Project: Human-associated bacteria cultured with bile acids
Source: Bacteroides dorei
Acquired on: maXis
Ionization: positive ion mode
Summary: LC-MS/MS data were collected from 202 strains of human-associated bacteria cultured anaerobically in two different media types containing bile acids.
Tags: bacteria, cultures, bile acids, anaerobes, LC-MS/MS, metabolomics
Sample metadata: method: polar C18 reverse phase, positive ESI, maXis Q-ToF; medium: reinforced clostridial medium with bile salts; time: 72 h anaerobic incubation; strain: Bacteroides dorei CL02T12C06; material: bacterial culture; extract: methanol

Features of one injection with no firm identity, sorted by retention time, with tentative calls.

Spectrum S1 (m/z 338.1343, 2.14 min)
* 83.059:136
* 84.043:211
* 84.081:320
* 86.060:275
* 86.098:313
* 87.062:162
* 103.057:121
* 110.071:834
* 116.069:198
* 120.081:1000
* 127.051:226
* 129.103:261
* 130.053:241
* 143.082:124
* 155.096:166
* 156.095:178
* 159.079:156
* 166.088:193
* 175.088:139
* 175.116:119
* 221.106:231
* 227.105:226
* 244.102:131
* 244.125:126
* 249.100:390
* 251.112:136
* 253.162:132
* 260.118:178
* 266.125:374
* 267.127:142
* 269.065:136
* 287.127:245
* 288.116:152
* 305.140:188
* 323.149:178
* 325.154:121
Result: Fragments with one fitting formula: 120.081 C8H10N+, 110.071 C5H8N3+, 86.060 C4H8NO+, 84.081 C5H10N+. Candidate ion formulas, none certain: C15H20N3O6+ (57% of fragment height). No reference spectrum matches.

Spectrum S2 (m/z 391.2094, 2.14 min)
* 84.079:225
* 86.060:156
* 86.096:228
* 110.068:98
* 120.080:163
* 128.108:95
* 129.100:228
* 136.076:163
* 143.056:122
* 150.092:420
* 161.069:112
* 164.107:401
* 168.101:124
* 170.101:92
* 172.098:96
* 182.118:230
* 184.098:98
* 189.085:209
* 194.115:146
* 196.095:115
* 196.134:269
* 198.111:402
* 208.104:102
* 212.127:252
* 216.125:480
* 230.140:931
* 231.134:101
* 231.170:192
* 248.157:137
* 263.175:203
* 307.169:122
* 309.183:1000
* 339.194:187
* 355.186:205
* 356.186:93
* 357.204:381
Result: Best ion formula, uncertain: C17H31N2O8+. This scan alone may not settle the call. Estimated probability 0.69.
Peaks: 355.186 C17H27N2O6+ | 309.183 C16H25N2O4+ | 263.175 C15H23N2O2+ | 231.170 C11H23N2O3+ | 231.134 C10H19N2O4+ | 230.140 C14H18N2O+• | 212.127 C11H18NO3+ | 196.134 C11H18NO2+ | 182.118 C10H16NO2+ | 172.098 C8H14NO3+ | 168.101 C9H14NO2+ | 164.107 C10H14NO+ | 150.092 C9H12NO+ | 136.076 C8H10NO+ | 128.108 C7H14NO+ | 120.080 C8H10N+ | 86.096 C5H12N+ | 86.060 C4H8NO+

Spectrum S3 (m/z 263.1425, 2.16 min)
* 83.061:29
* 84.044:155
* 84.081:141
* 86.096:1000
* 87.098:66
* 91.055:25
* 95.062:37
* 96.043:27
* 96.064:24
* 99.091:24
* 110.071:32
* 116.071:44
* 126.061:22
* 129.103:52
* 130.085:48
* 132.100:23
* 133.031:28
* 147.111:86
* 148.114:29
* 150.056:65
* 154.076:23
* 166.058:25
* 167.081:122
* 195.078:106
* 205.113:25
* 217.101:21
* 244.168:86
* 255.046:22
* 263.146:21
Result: Tentatively H-Ile-Met-OH, CCC(C)C(N)C(=O)NC(CCSC)C(=O)O or a related isomer (C11H22N2O3S, [M+H]+). Likely class: Carboxylic acids and derivatives. Estimated probability 0.63.
Peaks: 167.081 C8H11N2O2+ | 129.103 C6H13N2O+ | 116.071 C5H10NO2+ | 86.096 C5H12N+ | 84.081 C5H10N+ | 84.044 C4H6NO+
Structure candidates for C11H22N2O3S [M+H]+, most likely first: Leu-met, CSCCC(NC(=O)C(N)CC(C)C)C(=O)O: 0.17 | H-Ile-Met-OH, CCC(C)C(N)C(=O)NC(CCSC)C(=O)O: 0.06 | not listed: 0.77

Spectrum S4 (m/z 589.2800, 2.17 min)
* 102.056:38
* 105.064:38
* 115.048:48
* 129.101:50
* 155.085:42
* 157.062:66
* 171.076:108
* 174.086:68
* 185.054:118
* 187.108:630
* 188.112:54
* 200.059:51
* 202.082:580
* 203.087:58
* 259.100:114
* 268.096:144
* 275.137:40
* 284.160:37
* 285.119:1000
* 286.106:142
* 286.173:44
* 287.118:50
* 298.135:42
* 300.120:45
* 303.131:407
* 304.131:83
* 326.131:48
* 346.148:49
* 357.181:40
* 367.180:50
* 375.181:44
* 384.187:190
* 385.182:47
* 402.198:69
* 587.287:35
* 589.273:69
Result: Fragments with one fitting formula: 174.086 C6H12N3O3+, 171.076 C7H11N2O3+. No confident formula. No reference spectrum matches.

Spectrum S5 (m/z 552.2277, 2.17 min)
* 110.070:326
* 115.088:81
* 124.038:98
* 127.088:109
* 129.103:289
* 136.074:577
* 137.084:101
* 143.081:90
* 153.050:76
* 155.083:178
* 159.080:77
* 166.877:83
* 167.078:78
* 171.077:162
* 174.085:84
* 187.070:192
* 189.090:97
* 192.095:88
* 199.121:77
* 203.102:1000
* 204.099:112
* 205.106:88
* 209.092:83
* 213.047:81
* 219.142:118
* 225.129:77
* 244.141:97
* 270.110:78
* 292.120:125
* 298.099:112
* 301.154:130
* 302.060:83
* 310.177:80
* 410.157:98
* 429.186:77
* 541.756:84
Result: Likely formula C24H33N5O10 ([M+H]+, ion C24H34N5O10+). This scan alone may not settle the call. Estimated probability 0.76.
Peaks: 429.186 C19H29N2O9+ | 410.157 C18H24N3O8+ | 301.154 C17H21N2O3+ | 292.120 C16H14N5O+ | 244.141 C9H18N5O3+ | 209.092 C10H13N2O3+ | 203.102 C8H15N2O4+ | 189.090 C12H13O2+ | 187.070 C5H9N5O3+• | 171.077 C7H11N2O3+ | 159.080 C11H11O+ | 153.050 C3H9N2O5+ | 143.081 C6H11N2O2+ | 137.084 C8H11NO+• | 129.103 C6H13N2O+
Structure candidates for C24H33N5O10 [M+H]+, most likely first: CC(NC(=O)C(N)CC(=O)O)C(=O)NC(Cc1ccc(O)cc1)C(=O)N1CCCC1C(=O)NC(CO)C(=O)O: 0.39 | not listed: 0.61

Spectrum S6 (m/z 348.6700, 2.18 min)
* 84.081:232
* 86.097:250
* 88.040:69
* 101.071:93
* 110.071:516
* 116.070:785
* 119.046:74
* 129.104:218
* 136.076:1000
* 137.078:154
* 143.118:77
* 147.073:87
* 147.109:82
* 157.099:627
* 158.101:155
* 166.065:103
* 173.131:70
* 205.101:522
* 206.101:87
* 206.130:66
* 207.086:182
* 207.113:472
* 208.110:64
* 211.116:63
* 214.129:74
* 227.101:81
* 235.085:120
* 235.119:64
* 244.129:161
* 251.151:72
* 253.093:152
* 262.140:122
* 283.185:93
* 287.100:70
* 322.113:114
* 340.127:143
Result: Fragments with one fitting formula: 143.118 C7H15N2O+, 116.070 C5H10NO2+, 101.071 C4H9N2O+, 88.040 C3H6NO2+, 86.097 C5H12N+, 84.081 C5H10N+. No confident formula. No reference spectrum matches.

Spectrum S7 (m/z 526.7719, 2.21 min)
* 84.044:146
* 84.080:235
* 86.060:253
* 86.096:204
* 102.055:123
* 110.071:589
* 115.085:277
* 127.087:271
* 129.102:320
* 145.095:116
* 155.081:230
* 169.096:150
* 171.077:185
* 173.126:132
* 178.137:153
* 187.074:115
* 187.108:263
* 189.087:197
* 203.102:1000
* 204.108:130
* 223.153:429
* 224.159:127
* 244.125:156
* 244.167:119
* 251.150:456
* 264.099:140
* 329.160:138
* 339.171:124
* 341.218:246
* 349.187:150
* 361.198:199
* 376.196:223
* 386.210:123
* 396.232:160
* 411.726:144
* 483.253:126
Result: Fragments with one fitting formula: 129.102 C6H13N2O+, 127.087 C6H11N2O+, 102.055 C4H8NO2+, 86.096 C5H12N+, 86.060 C4H8NO+, 84.080 C5H10N+, 84.044 C4H6NO+. No confident formula. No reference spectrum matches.

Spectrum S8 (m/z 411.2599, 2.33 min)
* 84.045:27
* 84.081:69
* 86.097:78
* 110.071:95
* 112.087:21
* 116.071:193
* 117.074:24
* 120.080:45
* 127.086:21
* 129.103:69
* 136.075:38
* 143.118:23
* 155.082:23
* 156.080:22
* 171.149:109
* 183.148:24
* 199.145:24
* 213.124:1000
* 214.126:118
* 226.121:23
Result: Likely CC(C)C(N)C(=O)NC(C(=O)N1CCCC1C(=O)N1CCCC1C(=O)O)C(C)C or a close isomer (C20H34N4O5, [M+H]+). Likely class: Polypeptides. Estimated probability 0.74.
Peaks: 213.124 C10H17N2O3+ | 171.149 C9H19N2O+ | 129.103 C6H13N2O+ | 120.080 C8H10N+ | 116.071 C5H10NO2+ | 110.071 C5H8N3+ | 86.097 C5H12N+ | 84.081 C5H10N+
Structure candidates for C20H34N4O5 [M+H]+, most likely first: CC(C)C(N)C(=O)NC(C(=O)N1CCCC1C(=O)N1CCCC1C(=O)O)C(C)C: 0.74 | not listed: 0.26

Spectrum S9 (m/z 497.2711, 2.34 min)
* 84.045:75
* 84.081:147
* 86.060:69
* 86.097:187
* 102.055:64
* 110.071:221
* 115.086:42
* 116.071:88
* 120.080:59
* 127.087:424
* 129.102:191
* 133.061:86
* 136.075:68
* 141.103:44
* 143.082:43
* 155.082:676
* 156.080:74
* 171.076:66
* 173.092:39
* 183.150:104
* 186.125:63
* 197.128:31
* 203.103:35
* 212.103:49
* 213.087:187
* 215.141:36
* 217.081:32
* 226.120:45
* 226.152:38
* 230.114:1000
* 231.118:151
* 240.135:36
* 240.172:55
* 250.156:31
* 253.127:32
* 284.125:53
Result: Best ion formula, uncertain: C22H37N6O7+. Estimated probability 0.52.
Peaks: 284.125 C12H18N3O5+ | 230.114 C9H16N3O4+ | 212.103 C9H14N3O3+ | 183.150 C10H19N2O+ | 171.076 C7H11N2O3+ | 156.080 C11H10N+ | 155.082 C7H11N2O2+ | 143.082 C6H11N2O2+ | 136.075 C8H10NO+ | 133.061 C4H9N2O3+ | 129.102 C6H13N2O+ | 127.087 C6H11N2O+ | 120.080 C8H10N+ | 116.071 C5H10NO2+ | 115.086 C5H11N2O+ | 110.071 C5H8N3+ | 102.055 C4H8NO2+ | 86.097 C5H12N+ | 86.060 C4H8NO+ | 84.081 C5H10N+ | 84.045 C4H6NO+

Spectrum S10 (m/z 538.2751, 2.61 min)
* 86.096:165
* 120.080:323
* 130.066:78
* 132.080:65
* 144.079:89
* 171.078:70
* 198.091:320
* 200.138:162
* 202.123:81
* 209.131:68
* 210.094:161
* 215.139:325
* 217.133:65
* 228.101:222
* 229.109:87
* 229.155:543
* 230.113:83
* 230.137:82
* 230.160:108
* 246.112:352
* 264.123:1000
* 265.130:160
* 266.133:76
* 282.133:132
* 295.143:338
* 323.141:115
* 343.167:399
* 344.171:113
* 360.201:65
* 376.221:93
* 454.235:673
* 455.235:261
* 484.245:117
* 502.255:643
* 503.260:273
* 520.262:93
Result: Best ion formula, uncertain: C26H40N3O9+. Estimated probability 0.57.
Peaks: 520.262 C26H38N3O8+ | 502.255 C26H36N3O7+ | 484.245 C26H34N3O6+ | 454.235 C25H32N3O5+ | 360.201 C17H30NO7+ | 343.167 C19H23N2O4+ | 295.143 C18H19N2O2+ | 282.133 C14H20NO5+ | 264.123 C14H18NO4+ | 246.112 C14H16NO3+ | 230.113 C9H16N3O4+ | 229.155 C11H21N2O3+ | 228.101 C14H14NO2+ | 217.133 C13H17N2O+ | 215.139 C10H19N2O3+ | 202.123 C13H16NO+ | 200.138 C9H18N3O2+ | 198.091 C13H12NO+ | 132.080 C9H10N+ | 130.066 C9H8N+ | 120.080 C8H10N+ | 86.096 C5H12N+
Structure candidates for C26H39N3O9 [M+H]+, most likely first: CC(C)CC(NC(=O)C1CCCN1C(=O)C(Cc1ccccc1)NCC(=O)C(O)C(O)C(O)CO)C(=O)O (in silico): 0.06 | CCC(C)C(NC(=O)C1CCCN1C(=O)C(Cc1ccccc1)NCC(=O)C(O)C(O)C(O)CO)C(=O)O (in silico): 0.06 | not listed: 0.88

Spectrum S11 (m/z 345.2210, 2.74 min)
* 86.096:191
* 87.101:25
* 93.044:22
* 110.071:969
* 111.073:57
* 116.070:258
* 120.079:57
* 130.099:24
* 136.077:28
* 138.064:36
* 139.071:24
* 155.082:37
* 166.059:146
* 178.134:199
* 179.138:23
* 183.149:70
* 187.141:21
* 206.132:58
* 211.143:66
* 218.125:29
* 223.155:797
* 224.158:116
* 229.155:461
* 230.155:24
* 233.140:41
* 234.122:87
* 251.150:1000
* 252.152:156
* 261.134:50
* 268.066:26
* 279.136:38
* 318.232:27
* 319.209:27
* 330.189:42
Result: Likely magnesium adduct ion: MgC13H34N2O5Na+. Estimated probability 0.51.

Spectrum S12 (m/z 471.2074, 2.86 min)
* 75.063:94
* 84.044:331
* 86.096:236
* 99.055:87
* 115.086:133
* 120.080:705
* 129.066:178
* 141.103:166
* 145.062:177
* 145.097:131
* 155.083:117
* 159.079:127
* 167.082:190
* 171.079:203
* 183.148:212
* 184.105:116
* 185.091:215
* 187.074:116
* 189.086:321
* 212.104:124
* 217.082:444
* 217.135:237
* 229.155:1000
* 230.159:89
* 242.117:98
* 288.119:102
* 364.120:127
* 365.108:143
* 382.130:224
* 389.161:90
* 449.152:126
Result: Fragments with one fitting formula: 145.097 C6H13N2O2+, 141.103 C7H13N2O+, 120.080 C8H10N+, 115.086 C5H11N2O+, 99.055 C4H7N2O+, 86.096 C5H12N+, 84.044 C4H6NO+. No confident formula. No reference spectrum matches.

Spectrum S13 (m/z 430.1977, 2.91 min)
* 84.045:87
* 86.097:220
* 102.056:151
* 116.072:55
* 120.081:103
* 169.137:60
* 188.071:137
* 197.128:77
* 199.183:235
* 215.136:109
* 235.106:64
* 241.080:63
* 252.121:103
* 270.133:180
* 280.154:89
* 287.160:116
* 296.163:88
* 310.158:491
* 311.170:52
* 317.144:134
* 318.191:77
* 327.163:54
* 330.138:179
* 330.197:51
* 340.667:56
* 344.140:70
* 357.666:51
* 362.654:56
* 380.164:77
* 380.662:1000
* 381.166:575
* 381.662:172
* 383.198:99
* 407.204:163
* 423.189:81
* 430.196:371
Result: Fragments with one fitting formula: 120.081 C8H10N+, 86.097 C5H12N+, 84.045 C4H6NO+. No confident formula. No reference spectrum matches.

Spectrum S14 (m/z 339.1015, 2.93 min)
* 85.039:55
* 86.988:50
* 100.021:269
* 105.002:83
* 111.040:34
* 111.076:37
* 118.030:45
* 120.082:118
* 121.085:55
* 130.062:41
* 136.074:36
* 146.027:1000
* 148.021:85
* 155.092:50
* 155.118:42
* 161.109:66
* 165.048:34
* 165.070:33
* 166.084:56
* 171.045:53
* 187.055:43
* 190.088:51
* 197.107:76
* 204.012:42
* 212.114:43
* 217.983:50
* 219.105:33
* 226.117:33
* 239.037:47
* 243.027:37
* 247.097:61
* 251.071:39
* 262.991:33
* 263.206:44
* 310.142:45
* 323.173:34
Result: Likely formula C15H18N2O5S ([M+H]+, ion C15H19N2O5S+). This scan alone may not settle the call. Estimated probability 0.79.
Peaks: 247.097 C14H15O4+ | 239.037 C11H11O4S+ | 204.012 C10H6NO2S+ | 197.107 C13H13N2+ | 155.118 C8H15N2O+ | 148.021 C8H6NS+ | 146.027 C5H8NO2S+ | 100.021 C4H6NS+ | 85.039 C3H5N2O+

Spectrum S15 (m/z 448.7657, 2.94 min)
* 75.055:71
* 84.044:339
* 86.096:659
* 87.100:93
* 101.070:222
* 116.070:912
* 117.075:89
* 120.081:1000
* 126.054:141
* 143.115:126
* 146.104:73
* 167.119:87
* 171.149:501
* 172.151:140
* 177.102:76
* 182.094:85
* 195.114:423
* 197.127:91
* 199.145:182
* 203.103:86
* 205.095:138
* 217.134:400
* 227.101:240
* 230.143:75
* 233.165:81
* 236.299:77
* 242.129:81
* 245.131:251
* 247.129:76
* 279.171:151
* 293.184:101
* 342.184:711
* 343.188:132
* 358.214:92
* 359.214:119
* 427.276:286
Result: Fragments with one fitting formula: 167.119 C9H15N2O+, 120.081 C8H10N+, 116.070 C5H10NO2+, 101.070 C4H9N2O+, 86.096 C5H12N+, 84.044 C4H6NO+, 75.055 C2H7N2O+. No confident formula. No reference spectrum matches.

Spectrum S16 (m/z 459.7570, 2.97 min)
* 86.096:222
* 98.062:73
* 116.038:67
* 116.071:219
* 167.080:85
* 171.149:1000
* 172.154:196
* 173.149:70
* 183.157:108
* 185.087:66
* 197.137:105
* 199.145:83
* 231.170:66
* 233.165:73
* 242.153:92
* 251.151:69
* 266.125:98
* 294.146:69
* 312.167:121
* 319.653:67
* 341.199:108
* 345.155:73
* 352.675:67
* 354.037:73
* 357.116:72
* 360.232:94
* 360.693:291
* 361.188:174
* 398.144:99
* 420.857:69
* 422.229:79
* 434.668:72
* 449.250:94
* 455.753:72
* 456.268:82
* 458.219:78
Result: Fragments with one fitting formula: 116.071 C5H10NO2+, 86.096 C5H12N+. No confident formula. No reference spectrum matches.
